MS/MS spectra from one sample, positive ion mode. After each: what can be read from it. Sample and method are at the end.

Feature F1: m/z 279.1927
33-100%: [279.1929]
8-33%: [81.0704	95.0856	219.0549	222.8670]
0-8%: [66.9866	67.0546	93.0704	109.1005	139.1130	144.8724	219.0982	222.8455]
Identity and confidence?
Small ions: 95.0856 C7H11+, 81.0704 C6H9+, 67.0546 C5H7+. tR 629 s.

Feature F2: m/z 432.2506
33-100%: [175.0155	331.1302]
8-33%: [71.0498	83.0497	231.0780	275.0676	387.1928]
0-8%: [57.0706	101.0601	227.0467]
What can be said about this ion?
Neutral losses: C2H7N to 387.1928. Ranked ion formulas (unconfirmed): C21H39NO6P+ 0.58. If right, neutral C21H38NO6P, [M+H]+. Under C21H39NO6P+: fragment formulas: 387.1928 C19H32O6P+, 331.1302 C15H24O6P+, 275.0676 C11H16O6P+, 231.0780 C10H16O4P+, 227.0467 C10H12O4P+, 175.0155 C6H8O4P+, 101.0601 C5H9O2+, 83.0497 C5H7O+, 71.0498 C4H7O+, 57.0706 C4H9+. tR 637 s.

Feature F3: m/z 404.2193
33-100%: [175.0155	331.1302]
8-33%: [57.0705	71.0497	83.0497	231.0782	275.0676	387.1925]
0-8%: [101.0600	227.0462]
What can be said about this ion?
Reads as metal adduct ion. tR 637 s.

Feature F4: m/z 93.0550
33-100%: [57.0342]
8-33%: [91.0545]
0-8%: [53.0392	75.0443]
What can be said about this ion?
Tentatively Glycerol, OCC(O)CO or a related isomer (C3H8O3, [M+H]+). tR 640 s.
Peaks:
75.0443: C3H7O2+ (loss of H2O)
57.0342: C3H5O+ (loss of 2 H2O)
Ranked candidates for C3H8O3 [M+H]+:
Glycerol, OCC(O)CO, p=0.49
not listed, p=0.51

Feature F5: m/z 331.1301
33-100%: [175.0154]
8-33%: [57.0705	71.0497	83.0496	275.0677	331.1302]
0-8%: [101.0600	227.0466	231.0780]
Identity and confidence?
Neutral losses: C4H8 to 275.0677. Ranked ion formulas (unconfirmed): C15H24O6P+ 0.60; C20H20NaO3+ 0.25. If right, neutral C15H23O6P, [M+H]+. Under C15H24O6P+: fragment formulas: 275.0677 C11H16O6P+, 231.0780 C10H16O4P+, 227.0466 C10H12O4P+, 175.0154 C6H8O4P+, 101.0600 C5H9O2+, 83.0496 C5H7O+, 71.0497 C4H7O+, 57.0705 C4H9+. tR 638 s.

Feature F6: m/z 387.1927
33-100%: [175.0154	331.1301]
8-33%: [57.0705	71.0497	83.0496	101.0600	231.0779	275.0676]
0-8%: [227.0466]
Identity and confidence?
Tentative composition C21H27N2O5+. tR 637 s.
Peaks:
331.1301: C17H19N2O5+ (loss of C4H8)
275.0676: C13H11N2O5+ (loss of C8H16)
101.0600: C5H9O2+
83.0496: C5H7O+
71.0497: C4H7O+
57.0705: C4H9+

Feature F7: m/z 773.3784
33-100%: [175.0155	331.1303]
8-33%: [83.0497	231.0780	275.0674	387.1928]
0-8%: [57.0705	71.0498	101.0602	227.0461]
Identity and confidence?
Small ions: 101.0602 C5H9O2+, 83.0497 C5H7O+, 71.0498 C4H7O+. tR 639 s.

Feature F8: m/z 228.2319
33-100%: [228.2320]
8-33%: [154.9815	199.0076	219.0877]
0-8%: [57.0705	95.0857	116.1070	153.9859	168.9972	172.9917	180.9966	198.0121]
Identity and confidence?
Tentative composition C14H30NO+. This spectrum alone may not be enough to confirm it. tR 629 s.

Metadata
Species: Synechococcus elongatus
Instrument: Q Exactive HF
Preparation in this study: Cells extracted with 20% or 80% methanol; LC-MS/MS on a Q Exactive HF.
Sample metadata: strain: PCC 7942; genotype: cutA deletion; extract: 20% methanol
Data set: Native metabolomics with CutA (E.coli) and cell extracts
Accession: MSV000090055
